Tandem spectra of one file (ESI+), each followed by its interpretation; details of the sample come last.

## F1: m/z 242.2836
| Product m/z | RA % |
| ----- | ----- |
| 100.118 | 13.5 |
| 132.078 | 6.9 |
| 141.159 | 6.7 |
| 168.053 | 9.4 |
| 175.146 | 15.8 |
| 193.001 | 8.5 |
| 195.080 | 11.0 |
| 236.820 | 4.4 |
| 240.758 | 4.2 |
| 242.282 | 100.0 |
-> Composition C16H36N+; not identified further. Retention time: 6.0 min.

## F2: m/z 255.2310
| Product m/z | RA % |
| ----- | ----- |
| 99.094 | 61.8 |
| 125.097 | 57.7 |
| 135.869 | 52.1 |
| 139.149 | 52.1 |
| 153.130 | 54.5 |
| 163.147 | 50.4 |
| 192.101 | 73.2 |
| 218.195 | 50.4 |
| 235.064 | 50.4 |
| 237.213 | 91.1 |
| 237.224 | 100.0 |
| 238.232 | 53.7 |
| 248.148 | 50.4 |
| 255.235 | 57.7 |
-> No confident match or formula. Retention time: 6.0 min.

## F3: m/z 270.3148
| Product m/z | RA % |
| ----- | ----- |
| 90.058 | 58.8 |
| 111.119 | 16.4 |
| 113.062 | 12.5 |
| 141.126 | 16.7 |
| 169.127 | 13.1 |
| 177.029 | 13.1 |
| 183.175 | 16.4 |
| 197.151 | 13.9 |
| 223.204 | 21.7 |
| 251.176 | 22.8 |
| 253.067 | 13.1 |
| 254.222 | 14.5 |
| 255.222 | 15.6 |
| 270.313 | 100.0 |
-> Ion formula probably C18H40N+. Much of the strong signal is not assigned to this ion. Retention time: 5.9 min.

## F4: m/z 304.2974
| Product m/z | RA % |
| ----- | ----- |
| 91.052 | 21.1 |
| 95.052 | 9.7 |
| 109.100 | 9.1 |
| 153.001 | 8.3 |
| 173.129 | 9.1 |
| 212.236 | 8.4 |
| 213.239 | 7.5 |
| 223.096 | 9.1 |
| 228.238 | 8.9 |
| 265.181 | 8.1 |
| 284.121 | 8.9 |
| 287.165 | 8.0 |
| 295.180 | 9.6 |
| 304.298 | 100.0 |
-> Composition C21H38N+; not identified further. A better scan would help confirm this. Retention time: 5.9 min.

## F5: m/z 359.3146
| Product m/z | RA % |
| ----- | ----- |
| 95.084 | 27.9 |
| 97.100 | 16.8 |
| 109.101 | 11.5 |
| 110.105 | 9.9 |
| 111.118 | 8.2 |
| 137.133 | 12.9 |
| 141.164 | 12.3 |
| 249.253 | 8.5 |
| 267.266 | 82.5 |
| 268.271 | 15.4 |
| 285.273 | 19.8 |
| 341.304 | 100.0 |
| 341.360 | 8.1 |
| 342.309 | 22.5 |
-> Likely the lipid MG 18:0 (C21H42O4, [M+H]+). Retention time: 7.9 min.
Peak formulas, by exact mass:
- 95.084 = C7H11+
- 97.100 = C7H13+
- 109.101 = C8H13+
- 137.133 = C10H17+
- 141.164 = C10H21+
- 267.266 = C18H35O+ loss of C3H8O3
- 341.304 = C21H41O3+ loss of H2O

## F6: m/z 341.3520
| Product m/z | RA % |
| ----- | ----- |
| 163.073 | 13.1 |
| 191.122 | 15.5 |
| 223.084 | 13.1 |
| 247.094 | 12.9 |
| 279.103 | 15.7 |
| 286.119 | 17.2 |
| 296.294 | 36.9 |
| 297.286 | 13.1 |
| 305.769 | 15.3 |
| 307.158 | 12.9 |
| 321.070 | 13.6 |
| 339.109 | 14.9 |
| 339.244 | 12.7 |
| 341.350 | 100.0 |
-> Ion formula probably C21H45N2O+. A better scan would help confirm this. Much of the strong signal is not assigned to this ion. Retention time: 6.0 min.

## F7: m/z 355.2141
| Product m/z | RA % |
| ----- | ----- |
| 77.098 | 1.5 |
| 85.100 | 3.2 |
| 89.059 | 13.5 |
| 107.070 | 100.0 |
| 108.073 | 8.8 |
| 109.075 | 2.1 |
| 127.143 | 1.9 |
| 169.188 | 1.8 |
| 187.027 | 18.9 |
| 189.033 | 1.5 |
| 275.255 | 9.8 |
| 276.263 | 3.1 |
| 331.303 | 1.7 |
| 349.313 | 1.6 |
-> Likely 2-(2-dodecoxyethoxy)ethyl hydrogen sulfate, CCCCCCCCCCCCOCCOCCOS(=O)(=O)O or a close isomer (C16H34O6S, [M+H]+). Class: Organic sulfuric acids and derivatives. Retention time: 6.1 min.
Chance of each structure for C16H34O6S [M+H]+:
- 74% 2-(2-dodecoxyethoxy)ethyl hydrogen sulfate, CCCCCCCCCCCCOCCOCCOS(=O)(=O)O
- 26% something else
Peak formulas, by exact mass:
- 89.059 = C4H9O2+
- 107.070 = C4H11O3+
- 187.027 = C4H11O6S+
- 275.255 = C16H35O3+ loss of SO3

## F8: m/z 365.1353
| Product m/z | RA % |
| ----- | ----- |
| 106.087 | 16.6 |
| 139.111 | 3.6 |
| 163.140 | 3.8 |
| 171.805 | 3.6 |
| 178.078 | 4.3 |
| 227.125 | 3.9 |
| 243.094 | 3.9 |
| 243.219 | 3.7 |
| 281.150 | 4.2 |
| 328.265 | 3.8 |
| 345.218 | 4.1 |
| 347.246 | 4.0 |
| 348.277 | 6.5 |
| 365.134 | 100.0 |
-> Composition C20H22NaO5+; not identified further. Another ion of the same compound would help confirm this. Retention time: 6.3 min.

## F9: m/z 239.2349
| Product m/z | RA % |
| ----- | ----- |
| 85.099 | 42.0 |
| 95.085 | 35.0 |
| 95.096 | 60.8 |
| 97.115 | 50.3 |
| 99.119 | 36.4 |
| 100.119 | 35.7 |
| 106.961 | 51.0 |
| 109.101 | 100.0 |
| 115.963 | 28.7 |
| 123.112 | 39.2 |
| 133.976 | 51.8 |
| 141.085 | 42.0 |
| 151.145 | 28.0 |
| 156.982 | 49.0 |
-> Composition C16H31O+; not identified further. A better scan would help confirm this. Much of the strong signal is not assigned to this ion. Retention time: 7.8 min.

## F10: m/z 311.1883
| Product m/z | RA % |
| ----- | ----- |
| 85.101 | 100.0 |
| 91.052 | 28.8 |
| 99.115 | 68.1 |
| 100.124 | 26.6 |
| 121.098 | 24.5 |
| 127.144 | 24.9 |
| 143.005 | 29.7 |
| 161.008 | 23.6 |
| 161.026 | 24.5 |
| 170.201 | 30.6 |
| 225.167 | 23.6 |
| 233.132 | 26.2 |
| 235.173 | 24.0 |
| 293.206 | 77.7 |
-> [M+H]+ of C14H30O5S; a weak lead is C12-ae1s (tentative), CCCCCCCCCCCCOCCOS(=O)(=O)O or something close to it. Much of the strong signal is not assigned to this ion. Retention time: 5.8 min.

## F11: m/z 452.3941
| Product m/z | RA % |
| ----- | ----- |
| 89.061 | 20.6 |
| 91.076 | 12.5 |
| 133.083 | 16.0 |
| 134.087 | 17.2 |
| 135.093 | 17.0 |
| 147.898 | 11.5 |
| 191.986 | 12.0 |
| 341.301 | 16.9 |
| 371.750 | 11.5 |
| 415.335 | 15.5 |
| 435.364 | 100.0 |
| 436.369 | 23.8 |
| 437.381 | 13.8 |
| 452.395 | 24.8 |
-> Composition C24H54NO6+; not identified further. A better scan would help confirm this. Much of the strong signal is not assigned to this ion. Retention time: 7.5 min.

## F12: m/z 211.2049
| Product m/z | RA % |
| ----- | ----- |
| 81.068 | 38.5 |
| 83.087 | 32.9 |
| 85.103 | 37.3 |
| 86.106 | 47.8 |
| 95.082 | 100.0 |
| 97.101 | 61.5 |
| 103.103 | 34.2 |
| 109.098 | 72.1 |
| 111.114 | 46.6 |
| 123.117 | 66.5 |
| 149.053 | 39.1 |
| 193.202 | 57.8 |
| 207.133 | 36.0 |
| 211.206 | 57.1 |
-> Ion formula probably C14H27O+. Much of the strong signal is not assigned to this ion. Retention time: 7.2 min.

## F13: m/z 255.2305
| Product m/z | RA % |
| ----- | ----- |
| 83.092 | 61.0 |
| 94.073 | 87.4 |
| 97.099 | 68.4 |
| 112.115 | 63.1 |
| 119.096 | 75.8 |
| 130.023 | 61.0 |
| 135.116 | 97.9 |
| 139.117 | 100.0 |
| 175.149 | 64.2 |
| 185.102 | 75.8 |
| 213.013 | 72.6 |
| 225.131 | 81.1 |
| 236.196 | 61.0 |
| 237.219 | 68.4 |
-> Precursor loses H2O to 237.219. Retention time: 5.9 min.

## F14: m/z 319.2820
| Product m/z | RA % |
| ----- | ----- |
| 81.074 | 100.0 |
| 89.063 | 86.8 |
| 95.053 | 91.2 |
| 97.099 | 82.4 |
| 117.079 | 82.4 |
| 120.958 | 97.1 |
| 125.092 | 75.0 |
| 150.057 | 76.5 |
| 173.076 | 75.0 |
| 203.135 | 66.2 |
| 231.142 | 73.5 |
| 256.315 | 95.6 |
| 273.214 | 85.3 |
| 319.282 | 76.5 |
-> Composition C18H39O4+; not identified further. A better scan would help confirm this. Much of the strong signal is not assigned to this ion. Retention time: 6.2 min.

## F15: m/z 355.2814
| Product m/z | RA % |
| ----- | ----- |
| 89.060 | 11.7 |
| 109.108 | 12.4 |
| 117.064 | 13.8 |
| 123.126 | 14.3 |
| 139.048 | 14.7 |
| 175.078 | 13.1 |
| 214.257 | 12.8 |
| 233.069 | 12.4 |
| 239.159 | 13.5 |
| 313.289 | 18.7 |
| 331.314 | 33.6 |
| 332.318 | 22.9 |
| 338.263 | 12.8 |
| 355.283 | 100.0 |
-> Ion formula probably C21H39O4+. A better scan would help confirm this. Much of the strong signal is not assigned to this ion. Retention time: 7.1 min.

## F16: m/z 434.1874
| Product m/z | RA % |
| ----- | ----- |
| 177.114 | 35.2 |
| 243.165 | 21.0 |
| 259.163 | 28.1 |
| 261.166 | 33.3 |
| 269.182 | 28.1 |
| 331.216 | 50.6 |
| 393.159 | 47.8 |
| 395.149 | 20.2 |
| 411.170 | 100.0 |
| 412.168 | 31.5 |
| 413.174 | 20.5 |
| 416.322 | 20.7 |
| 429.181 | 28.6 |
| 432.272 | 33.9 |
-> Unknown. Retention time: 6.1 min.

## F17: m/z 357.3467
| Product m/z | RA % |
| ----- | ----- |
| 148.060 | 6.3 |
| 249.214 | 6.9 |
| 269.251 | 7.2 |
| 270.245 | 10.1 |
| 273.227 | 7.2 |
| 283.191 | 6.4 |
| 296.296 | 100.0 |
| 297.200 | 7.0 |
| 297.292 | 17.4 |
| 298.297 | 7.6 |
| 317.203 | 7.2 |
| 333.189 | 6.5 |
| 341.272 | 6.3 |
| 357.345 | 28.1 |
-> Ion formula probably C21H45N2O2+. Retention time: 6.0 min.
Chance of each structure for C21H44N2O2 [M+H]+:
- 14% 3-(hexadecanoylamino)-N,N-dimethylpropan-1-amine oxide, CCCCCCCCCCCCCCCC(=O)NCCC[N+](C)(C)[O-]
- 4% N-[3-(2-hydroxyethylamino)propyl]hexadecanamide, CCCCCCCCCCCCCCCC(=O)NCCCNCCO
- 82% something else
Peak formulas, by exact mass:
- 296.296 = C19H38NO+ loss of C2H7NO
- 357.345 = C21H45N2O2+ precursor

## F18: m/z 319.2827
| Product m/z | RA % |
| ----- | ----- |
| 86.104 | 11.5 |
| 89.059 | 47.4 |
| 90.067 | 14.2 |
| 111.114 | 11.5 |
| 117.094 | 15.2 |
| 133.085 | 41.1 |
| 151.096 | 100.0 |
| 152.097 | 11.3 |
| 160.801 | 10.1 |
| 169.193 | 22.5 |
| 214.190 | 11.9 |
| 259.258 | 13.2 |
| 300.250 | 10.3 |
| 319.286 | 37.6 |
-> [M+H]+ of C18H38O4; a weak lead is Triethylene Glycol Monododecyl Ether, CCCCCCCCCCCCOCCOCCOCCO or something close to it. A better scan would help confirm this. Retention time: 6.1 min.
Chance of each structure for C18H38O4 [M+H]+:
- 18% Triethylene Glycol Monododecyl Ether, CCCCCCCCCCCCOCCOCCOCCO
- 3% 2-[2-[2-(4-methylundecoxy)ethoxy]ethoxy]ethanol, CCCCCCCC(C)CCCOCCOCCOCCO
- 79% something else
Peak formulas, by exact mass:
- 151.096 = C6H15O4+
- 319.286 = C18H39O4+ precursor

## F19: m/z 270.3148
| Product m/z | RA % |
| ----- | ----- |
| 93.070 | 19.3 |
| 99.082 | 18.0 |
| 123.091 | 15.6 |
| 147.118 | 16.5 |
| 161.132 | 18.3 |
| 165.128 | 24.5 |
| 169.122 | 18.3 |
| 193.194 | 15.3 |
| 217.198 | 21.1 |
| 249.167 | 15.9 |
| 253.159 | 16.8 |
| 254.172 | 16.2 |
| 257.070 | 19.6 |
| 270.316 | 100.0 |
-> Ion formula probably C18H40N+. Much of the strong signal is not assigned to this ion. Retention time: 6.0 min.

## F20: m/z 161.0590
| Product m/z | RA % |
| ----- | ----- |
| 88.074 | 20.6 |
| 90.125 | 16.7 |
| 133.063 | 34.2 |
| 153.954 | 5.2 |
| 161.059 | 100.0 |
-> Ion formula probably C10H9O2+. Another ion of the same compound would help confirm this. Retention time: 7.4 min.

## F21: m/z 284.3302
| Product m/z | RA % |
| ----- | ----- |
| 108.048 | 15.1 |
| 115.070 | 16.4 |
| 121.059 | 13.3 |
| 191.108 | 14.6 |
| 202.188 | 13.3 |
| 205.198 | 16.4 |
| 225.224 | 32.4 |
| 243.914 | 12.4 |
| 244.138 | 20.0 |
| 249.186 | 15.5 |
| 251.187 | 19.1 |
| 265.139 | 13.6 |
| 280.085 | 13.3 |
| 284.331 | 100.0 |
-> Ion formula probably C19H42N+. Much of the strong signal is not assigned to this ion. Retention time: 6.0 min.

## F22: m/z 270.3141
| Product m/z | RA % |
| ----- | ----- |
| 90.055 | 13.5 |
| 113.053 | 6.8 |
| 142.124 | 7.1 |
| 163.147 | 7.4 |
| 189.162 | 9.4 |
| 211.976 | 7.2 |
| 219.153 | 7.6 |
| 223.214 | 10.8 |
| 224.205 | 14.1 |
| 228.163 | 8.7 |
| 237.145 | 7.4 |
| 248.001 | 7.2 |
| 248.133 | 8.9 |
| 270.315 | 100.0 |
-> Ion formula probably C18H40N+. Retention time: 5.9 min.

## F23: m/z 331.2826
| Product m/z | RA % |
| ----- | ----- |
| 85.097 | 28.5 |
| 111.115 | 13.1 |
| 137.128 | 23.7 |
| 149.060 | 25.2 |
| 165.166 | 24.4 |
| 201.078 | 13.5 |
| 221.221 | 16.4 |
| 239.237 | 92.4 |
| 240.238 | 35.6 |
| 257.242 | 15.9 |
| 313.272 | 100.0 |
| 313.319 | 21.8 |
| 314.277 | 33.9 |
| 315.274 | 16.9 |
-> Composition C19H39O4+; not identified further. Much of the strong signal is not assigned to this ion. Retention time: 7.3 min.

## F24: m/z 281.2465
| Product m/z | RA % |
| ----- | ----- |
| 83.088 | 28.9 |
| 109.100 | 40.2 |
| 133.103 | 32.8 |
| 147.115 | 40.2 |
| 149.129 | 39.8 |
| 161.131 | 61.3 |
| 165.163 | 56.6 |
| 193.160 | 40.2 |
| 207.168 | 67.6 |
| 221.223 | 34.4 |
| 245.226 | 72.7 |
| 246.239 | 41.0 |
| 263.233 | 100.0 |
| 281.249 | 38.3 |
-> Composition C18H33O2+; not identified further. Much of the strong signal is not assigned to this ion. Retention time: 6.4 min.

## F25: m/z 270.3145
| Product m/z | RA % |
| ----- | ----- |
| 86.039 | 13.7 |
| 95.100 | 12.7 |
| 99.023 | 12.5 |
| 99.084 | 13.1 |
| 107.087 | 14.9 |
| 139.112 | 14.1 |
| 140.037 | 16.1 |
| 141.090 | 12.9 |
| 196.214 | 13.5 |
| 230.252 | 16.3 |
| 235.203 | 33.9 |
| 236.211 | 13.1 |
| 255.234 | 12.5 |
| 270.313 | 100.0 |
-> Ion formula probably C18H40N+. Much of the strong signal is not assigned to this ion. Retention time: 6.0 min.

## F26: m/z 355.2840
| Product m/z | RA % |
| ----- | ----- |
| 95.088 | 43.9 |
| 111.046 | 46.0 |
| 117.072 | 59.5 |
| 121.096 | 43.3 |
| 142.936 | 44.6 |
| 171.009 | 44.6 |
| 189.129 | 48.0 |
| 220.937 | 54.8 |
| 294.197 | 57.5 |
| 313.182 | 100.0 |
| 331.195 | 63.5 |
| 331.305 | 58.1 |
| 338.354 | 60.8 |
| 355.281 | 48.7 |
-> Ion formula probably C21H39O4+. Much of the strong signal is not assigned to this ion. Retention time: 5.9 min.

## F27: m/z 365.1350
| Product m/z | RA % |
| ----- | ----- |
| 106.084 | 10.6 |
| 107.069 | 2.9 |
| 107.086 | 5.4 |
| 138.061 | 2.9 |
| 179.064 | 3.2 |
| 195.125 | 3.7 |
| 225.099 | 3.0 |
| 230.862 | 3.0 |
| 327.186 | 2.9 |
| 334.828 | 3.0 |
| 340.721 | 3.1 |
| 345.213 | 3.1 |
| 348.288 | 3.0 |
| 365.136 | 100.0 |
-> Composition C20H22NaO5+; not identified further. Another ion of the same compound would help confirm this. Retention time: 6.2 min.

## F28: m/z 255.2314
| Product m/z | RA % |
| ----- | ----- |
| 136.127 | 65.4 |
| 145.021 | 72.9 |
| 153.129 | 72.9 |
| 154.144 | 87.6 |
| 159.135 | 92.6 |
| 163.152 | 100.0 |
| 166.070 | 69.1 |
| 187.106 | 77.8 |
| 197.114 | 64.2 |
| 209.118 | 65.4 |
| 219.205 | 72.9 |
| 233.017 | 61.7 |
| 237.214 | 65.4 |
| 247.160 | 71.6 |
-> Ion formula probably C16H31O2+. Much of the strong signal is not assigned to this ion. Retention time: 6.0 min.

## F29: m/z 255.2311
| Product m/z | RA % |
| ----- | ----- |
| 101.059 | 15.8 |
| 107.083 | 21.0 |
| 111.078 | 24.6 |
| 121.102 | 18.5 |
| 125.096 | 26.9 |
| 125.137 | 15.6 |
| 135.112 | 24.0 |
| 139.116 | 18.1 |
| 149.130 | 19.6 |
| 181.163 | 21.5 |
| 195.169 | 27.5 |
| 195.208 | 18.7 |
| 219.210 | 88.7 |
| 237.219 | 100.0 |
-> Composition C16H31O2+; not identified further. Much of the strong signal is not assigned to this ion. Retention time: 7.3 min.

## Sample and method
Organism: Homo sapiens
MS platform: maXis
Study design: Forensic study of skin chemistry from swabs of volunteers' hands (fingers and palm) and of their personal objects such as phones, keys and wallets. Samples come from many healthy volunteers, analysed by LC-MS/MS.
Extract: ethanol-water (1:1)
Clinical group: healthy
Method: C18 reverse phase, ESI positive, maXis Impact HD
Material: skin swab, ring finger
Title: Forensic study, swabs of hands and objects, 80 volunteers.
